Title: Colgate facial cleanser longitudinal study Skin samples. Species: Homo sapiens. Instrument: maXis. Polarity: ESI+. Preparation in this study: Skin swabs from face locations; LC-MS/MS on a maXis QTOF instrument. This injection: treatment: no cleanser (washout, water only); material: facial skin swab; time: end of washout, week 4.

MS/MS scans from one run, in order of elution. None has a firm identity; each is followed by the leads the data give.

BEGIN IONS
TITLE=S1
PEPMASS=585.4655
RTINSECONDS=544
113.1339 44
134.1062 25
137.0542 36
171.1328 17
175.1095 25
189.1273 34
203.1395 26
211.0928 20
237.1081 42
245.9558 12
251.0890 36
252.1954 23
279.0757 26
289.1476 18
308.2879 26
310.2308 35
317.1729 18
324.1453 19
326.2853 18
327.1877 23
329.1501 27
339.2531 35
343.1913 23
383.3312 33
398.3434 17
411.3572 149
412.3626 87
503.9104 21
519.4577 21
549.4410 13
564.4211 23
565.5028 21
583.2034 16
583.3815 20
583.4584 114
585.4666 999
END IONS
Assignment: Ion formula probably C32H66NaO7+. Another ion of the same compound would help confirm this.

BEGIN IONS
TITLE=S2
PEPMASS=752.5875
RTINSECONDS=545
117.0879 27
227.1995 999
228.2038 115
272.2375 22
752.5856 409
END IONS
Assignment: Tentatively CCCCCCCCCCCC(=O)OCCOCCOCCOCCOCCOCCOCCOCCOC(=O)CCCCCCCCCCC or a related isomer (C40H78O11, [M+NH4]+). (p = 0.65).
Structure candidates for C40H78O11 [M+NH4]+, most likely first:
CCCCCCCCCCCC(=O)OCCOCCOCCOCCOCCOCCOCCOCCOC(=O)CCCCCCCCCCC 0.65
other 0.35

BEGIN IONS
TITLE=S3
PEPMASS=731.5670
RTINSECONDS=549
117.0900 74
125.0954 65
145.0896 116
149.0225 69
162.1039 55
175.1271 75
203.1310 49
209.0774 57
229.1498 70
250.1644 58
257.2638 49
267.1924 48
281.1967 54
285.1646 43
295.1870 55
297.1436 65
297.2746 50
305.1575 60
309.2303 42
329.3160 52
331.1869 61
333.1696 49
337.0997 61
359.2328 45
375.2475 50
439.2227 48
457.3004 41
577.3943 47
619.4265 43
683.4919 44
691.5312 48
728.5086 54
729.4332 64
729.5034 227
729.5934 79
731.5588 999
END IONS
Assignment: Ion formula probably C39H80NaO10+. Another ion of the same compound would help confirm this.
